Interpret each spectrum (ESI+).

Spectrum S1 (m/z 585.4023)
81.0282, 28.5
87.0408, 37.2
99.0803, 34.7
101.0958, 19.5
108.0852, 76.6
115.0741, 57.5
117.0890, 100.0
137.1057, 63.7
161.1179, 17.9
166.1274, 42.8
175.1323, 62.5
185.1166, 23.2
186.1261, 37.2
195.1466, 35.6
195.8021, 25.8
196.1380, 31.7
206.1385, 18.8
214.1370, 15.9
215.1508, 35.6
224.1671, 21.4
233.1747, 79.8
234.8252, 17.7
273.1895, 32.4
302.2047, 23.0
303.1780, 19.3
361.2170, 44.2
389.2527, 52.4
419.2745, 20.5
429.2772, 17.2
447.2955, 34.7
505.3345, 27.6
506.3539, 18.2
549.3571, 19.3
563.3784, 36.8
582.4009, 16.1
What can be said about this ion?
Low-mass fragments fit 101.0958 C6H13O+, 99.0803 C6H11O+. Formula: undetermined. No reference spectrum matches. RT 514 s.

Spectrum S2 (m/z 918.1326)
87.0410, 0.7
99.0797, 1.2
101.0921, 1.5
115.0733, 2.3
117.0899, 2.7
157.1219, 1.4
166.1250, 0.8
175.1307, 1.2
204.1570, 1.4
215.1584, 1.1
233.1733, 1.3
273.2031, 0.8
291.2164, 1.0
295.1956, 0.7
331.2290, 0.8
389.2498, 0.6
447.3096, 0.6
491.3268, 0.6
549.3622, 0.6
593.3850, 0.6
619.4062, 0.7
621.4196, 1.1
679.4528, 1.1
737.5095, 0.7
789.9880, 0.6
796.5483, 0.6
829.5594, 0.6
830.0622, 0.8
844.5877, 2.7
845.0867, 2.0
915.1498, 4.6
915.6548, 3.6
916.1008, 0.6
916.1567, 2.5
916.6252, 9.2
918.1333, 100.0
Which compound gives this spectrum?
Low-mass fragments fit 157.1219 C9H17O2+, 99.0797 C6H11O+. Formula: undetermined. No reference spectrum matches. RT 523 s.

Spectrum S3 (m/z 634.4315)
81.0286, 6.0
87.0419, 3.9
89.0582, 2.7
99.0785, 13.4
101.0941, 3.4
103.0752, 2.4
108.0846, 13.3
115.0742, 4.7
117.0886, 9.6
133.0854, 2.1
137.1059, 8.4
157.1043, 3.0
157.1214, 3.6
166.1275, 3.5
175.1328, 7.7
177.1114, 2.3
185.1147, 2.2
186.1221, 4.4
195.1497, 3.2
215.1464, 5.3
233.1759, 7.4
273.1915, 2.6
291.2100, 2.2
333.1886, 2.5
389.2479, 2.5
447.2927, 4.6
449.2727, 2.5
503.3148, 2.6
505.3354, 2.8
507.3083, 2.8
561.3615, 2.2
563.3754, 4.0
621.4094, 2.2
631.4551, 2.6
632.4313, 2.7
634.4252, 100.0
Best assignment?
Low-mass fragments fit 157.1214 C9H17O2+, 137.1059 C8H13N2+, 133.0854 C6H13O3+, 103.0752 C5H11O2+. Commonly read as 133.0854 (polyethylene glycol unit), though other structures fit. Formula: undetermined. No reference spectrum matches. RT 518 s.

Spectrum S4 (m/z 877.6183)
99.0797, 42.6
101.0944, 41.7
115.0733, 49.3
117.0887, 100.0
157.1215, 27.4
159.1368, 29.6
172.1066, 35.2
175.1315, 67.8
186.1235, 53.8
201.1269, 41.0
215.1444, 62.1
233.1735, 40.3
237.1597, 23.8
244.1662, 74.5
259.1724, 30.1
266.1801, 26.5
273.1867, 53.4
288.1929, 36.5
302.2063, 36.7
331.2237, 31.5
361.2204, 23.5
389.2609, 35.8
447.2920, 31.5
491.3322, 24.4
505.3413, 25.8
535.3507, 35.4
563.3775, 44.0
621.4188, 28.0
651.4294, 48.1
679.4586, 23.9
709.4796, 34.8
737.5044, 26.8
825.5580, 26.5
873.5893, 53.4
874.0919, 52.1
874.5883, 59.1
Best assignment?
Low-mass fragments fit 172.1066 C7H14N3O2+, 157.1215 C9H17O2+. Formula: undetermined. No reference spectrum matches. RT 511 s.

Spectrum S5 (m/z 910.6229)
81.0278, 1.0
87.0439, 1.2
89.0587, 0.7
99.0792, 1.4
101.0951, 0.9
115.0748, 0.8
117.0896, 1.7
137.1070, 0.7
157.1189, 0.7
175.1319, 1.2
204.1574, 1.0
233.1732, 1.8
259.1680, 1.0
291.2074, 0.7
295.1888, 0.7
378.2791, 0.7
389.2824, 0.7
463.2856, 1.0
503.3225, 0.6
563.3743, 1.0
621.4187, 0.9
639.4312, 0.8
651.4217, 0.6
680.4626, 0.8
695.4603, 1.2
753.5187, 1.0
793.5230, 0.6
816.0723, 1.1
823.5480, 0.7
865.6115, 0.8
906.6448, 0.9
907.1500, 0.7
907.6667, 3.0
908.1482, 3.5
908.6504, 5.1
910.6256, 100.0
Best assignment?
Low-mass fragments fit 137.1070 C8H13N2+, 115.0748 C6H11O2+, 89.0587 C4H9O2+, 87.0439 C4H7O2+. Formula: undetermined. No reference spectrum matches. RT 511 s.

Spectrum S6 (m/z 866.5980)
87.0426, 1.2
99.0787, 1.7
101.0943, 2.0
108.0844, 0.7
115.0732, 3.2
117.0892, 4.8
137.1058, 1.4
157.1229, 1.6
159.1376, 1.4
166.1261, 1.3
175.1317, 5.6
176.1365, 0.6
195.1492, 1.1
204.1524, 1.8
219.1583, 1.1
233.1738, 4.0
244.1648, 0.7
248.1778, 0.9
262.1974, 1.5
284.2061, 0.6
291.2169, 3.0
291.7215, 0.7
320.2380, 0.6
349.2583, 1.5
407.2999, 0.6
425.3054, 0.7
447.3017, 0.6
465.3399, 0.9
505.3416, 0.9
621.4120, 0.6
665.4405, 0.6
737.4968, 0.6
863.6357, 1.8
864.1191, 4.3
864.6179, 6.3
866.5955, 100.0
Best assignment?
Low-mass fragments fit 159.1376 C9H19O2+, 137.1058 C8H13N2+. Formula: undetermined. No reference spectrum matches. RT 514 s.

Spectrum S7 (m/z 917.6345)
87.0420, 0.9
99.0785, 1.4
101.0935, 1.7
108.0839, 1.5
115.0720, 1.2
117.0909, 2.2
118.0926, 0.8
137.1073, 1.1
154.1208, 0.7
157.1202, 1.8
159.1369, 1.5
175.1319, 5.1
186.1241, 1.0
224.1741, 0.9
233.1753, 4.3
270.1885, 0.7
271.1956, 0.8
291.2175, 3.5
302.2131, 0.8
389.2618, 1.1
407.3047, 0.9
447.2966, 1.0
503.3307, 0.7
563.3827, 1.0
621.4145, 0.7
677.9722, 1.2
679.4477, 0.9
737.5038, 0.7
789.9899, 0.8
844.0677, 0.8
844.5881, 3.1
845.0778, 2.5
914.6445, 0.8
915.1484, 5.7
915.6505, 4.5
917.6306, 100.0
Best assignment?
Low-mass fragments fit 159.1369 C9H19O2+, 117.0909 C6H13O2+. Formula: undetermined. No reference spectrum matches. RT 521 s.

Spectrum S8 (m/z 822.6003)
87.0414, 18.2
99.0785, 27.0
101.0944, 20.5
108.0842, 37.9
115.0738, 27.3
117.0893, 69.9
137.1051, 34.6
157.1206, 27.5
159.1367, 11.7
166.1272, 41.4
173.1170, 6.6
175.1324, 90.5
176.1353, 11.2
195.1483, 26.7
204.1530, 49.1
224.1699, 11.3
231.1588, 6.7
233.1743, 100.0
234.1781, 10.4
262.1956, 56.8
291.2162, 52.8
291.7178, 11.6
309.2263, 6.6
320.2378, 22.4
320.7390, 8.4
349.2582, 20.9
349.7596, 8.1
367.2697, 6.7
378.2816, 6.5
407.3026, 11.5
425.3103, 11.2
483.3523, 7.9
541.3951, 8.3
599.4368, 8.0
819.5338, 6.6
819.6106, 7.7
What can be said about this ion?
Best ion formula, uncertain: C47H85NO8P+. This scan alone may not settle the call. RT 519 s.

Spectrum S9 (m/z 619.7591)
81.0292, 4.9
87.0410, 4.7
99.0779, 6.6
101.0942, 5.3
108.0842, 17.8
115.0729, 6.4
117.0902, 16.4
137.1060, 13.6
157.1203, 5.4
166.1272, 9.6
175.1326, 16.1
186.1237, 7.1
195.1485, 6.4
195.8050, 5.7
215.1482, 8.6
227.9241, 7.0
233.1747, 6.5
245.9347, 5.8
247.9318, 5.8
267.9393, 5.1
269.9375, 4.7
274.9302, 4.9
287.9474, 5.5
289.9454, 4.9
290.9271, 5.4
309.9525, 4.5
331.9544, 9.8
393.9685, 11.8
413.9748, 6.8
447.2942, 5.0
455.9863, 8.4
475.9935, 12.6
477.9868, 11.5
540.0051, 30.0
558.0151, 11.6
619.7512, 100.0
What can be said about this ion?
Low-mass fragments fit 137.1060 C8H13N2+, 117.0902 C6H13O2+. Formula: undetermined. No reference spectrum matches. RT 521 s.

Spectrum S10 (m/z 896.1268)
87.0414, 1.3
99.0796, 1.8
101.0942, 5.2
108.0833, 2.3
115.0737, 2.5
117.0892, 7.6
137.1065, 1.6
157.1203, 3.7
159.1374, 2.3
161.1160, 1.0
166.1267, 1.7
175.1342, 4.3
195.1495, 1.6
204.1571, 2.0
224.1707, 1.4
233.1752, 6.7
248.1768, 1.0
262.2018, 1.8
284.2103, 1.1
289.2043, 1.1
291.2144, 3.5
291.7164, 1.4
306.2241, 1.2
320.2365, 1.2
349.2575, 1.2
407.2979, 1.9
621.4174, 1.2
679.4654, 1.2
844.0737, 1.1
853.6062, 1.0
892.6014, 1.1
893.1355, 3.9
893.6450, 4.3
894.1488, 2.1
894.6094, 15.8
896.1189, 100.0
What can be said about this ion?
Low-mass fragments fit 159.1374 C9H19O2+, 137.1065 C8H13N2+. Formula: undetermined. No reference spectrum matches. RT 523 s.

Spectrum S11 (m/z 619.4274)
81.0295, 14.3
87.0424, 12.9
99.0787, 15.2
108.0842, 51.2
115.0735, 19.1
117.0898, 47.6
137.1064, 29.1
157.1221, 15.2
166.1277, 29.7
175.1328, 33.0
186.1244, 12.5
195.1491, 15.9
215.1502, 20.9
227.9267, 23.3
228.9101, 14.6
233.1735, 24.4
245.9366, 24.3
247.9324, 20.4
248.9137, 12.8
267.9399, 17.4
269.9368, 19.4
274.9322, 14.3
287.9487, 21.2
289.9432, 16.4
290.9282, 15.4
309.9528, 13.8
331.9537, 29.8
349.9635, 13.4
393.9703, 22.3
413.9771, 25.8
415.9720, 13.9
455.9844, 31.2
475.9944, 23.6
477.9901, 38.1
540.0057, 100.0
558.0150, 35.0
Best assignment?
Low-mass fragments fit 157.1221 C9H17O2+, 137.1064 C8H13N2+. Formula: undetermined. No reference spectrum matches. RT 520 s.

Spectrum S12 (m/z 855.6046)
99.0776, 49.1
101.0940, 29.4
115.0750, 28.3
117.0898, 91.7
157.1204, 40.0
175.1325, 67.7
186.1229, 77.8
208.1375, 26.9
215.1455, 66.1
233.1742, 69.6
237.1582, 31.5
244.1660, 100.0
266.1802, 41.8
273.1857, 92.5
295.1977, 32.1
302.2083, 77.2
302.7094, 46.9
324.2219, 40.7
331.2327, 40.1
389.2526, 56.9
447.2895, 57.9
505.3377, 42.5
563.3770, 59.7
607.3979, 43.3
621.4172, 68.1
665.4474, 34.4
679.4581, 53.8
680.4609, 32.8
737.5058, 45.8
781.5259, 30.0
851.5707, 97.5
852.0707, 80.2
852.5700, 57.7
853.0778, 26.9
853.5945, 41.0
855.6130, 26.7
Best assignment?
Low-mass fragments fit 115.0750 C6H11O2+. Formula: undetermined. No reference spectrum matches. RT 513 s.

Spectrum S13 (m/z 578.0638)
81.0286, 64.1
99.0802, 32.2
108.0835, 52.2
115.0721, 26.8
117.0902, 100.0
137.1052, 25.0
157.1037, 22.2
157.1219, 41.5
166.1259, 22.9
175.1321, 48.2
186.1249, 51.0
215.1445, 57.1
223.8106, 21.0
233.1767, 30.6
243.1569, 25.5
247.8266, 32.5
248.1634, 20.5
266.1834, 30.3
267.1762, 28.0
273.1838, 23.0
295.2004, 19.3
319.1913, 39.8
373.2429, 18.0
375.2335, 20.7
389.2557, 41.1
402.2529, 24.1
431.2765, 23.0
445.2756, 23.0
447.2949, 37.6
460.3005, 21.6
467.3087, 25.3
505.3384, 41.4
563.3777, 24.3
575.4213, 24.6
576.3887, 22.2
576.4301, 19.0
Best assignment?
Low-mass fragments fit 157.1219 C9H17O2+, 117.0902 C6H13O2+, 99.0802 C6H11O+. Formula: undetermined. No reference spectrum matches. RT 516 s.

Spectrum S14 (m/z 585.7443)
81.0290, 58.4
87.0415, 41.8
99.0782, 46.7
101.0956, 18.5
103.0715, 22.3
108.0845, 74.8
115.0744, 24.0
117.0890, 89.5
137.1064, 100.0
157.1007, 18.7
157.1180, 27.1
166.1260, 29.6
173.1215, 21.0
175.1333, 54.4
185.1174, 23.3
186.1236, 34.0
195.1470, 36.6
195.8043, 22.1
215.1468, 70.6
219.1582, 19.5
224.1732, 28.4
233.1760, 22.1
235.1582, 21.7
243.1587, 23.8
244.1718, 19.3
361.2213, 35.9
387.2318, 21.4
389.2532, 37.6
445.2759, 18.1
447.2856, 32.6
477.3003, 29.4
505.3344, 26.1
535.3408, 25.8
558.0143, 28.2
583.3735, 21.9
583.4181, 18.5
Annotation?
Low-mass fragments fit 157.1007 C12H13+, 137.1064 C8H13N2+, 101.0956 C6H13O+. Formula: undetermined. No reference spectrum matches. RT 512 s.

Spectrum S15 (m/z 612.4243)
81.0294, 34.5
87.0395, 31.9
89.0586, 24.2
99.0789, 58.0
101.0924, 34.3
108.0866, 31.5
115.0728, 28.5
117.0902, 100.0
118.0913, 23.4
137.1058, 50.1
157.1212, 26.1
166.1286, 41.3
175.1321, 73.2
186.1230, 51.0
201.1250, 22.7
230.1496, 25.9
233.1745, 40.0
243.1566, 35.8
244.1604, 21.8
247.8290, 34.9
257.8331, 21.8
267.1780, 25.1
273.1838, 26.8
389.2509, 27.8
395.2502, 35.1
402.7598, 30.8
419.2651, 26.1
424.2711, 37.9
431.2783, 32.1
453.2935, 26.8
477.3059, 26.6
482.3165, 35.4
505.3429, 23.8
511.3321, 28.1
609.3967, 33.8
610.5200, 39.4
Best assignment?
Low-mass fragments fit 157.1212 C9H17O2+, 117.0902 C6H13O2+, 89.0586 C4H9O2+. Commonly read as 89.0586 (polyethylene glycol unit), though other structures fit. Formula: undetermined. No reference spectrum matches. RT 522 s.

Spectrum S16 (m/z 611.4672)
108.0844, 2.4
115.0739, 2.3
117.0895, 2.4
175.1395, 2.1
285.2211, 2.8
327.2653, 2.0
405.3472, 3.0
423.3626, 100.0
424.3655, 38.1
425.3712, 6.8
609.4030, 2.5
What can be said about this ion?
Best ion formula, uncertain: C39H63O5+. This scan alone may not settle the call. RT 513 s.
